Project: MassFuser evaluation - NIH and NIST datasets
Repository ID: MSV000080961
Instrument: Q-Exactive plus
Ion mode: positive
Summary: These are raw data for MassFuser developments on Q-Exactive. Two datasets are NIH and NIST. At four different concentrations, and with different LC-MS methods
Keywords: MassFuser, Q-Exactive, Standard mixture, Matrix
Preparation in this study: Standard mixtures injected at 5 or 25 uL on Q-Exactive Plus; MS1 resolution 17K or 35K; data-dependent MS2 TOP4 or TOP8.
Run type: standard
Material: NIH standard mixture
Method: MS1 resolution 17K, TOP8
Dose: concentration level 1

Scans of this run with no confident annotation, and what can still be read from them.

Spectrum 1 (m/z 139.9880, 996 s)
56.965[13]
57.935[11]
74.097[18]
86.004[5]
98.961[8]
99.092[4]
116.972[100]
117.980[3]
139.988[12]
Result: Reads as inorganic or metal-containing ion. A better scan would help confirm this.

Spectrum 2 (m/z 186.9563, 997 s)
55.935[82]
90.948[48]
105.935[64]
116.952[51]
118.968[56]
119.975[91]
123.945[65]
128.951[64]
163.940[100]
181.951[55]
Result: Reads as inorganic or metal-containing ion.

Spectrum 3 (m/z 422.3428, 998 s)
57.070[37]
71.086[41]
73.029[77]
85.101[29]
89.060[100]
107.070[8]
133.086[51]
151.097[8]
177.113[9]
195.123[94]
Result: Small ions: 107.070 C4H11O3+, 89.060 C4H9O2+, 85.101 C6H13+, 73.029 C3H5O2+, 71.086 C5H11+, 57.070 C4H9+. Often a marker: 89.060 (polyethylene glycol unit); isomers are possible.

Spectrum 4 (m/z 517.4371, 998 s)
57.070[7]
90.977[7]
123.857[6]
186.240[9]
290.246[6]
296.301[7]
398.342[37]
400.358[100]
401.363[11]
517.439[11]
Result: Small ions: 57.070 C4H9+. Ranked ion formulas (unconfirmed): C32H57N2O3+, score 0.50. If right, neutral C32H56N2O3, [M+H]+.

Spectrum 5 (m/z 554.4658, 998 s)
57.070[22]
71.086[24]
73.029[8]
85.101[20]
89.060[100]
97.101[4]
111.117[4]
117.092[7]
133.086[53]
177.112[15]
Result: [M+NH4]+ of C29H60O8; a weak lead is CCCCCCCCCCCCCCCOCCOCCOCCOCCOCCOCCOCCO or something close to it. Likely class: Organooxygen compounds.
Candidates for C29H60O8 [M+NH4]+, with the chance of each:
- CCCCCCCCCCCCCCCOCCOCCOCCOCCOCCOCCOCCO (0.64)
- none of these (0.36)

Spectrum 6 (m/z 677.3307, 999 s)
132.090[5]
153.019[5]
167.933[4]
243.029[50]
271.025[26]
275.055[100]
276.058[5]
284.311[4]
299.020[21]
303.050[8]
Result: Ranked ion formulas (unconfirmed): C39H49O10+, score 0.44.

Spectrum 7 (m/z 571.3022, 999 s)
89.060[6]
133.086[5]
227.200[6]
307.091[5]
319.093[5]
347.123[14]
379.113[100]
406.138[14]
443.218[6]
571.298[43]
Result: Small ions: 133.086 C6H13O3+, 89.060 C4H9O2+. Ranked ion formulas (unconfirmed): C31H43N2O8+, score 0.15.

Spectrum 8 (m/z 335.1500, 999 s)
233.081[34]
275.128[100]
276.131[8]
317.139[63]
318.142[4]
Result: Neutral losses: H2O to 317.139. C18H23O6+; most likely C18H22O6 as [M+H]+. No structure assigned.

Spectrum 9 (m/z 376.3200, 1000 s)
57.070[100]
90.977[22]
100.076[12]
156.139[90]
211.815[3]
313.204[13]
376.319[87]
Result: Small ions: 156.139 C9H18NO+, 100.076 C5H10NO+, 57.070 C4H9+. Ranked ion formulas (unconfirmed): C24H42NO2+, score 0.57. If right, neutral C24H41NO2, [M+H]+.

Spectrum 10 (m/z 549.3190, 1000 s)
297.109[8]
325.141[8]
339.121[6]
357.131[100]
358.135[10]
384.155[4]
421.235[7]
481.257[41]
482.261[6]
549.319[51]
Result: Neutral losses: C5H8 to 481.257. [M+Na]+ of C32H46O6; a weak lead is C=C(C)C(CC=C(C)C)CC1(CC=C(C)C)C(=O)C2=C(OC(C)C(C)C2=O)C(C(CCC)CC(=O)O)=C1O or something close to it.
Candidates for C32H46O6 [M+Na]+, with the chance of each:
- C=C(C)C(CC=C(C)C)CC1(CC=C(C)C)C(=O)C2=C(OC(C)C(C)C2=O)C(C(CCC)CC(=O)O)=C1O (0.12)
- C=C(C)CCC1(CC2CC(C(=C)C)C2(C)C)C(=O)C2=C(OC(C)C(C)C2=O)C(C(CCC)CC(=O)O)=C1O (0.12)
- C=C(C)C1C(CC2(CC=C(C)C)C(=O)C(C(CCC)CC(=O)O)=C3OC(C)(C)CC(=O)C3=C2O)CC1(C)C (0.07)
- C=C(C)CCC(CC1(CC=C(C)C)C(=O)C(C(CCC)CC(=O)O)=C(O)C2=C1OC(C)C(C)C2=O)C(=C)C (0.06)
- none of these (0.63)

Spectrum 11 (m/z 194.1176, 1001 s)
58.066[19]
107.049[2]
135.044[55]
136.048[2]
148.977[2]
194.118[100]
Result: Neutral losses: C3H9N to 135.044. Tentatively (4-carboxyphenyl)methyl-trimethylazanium, C[N+](C)(C)Cc1ccc(C(=O)O)cc1 (C11H16NO2, [M]+).
Candidates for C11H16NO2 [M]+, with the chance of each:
- (4-carboxyphenyl)methyl-trimethylazanium, C[N+](C)(C)Cc1ccc(C(=O)O)cc1 (0.58)
- (3-carboxyphenyl)methyl-trimethylazanium, C[N+](C)(C)Cc1cccc(C(=O)O)c1 (0.06)
- none of these (0.36)

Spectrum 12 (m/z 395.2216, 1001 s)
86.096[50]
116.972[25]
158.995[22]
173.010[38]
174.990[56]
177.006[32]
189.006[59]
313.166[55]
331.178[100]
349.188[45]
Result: Small ions: 86.096 C5H12N+. Often a marker: 86.096 (leucine or isoleucine immonium); isomers are possible.

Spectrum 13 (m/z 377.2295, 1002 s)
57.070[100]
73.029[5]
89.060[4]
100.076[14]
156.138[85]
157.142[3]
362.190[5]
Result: Small ions: 156.138 C9H18NO+, 100.076 C5H10NO+, 73.029 C3H5O2+, 57.070 C4H9+. Ranked ion formulas (unconfirmed): C17H33N2O7+, score 0.13.

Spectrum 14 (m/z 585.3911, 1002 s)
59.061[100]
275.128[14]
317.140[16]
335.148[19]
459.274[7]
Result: Small ions: 59.061 C2H7N2+. Ranked ion formulas (unconfirmed): C34H53N2O6+, score 0.19.

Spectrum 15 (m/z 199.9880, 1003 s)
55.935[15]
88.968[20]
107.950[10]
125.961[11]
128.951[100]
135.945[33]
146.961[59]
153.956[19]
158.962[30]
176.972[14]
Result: Reads as inorganic or metal-containing ion.
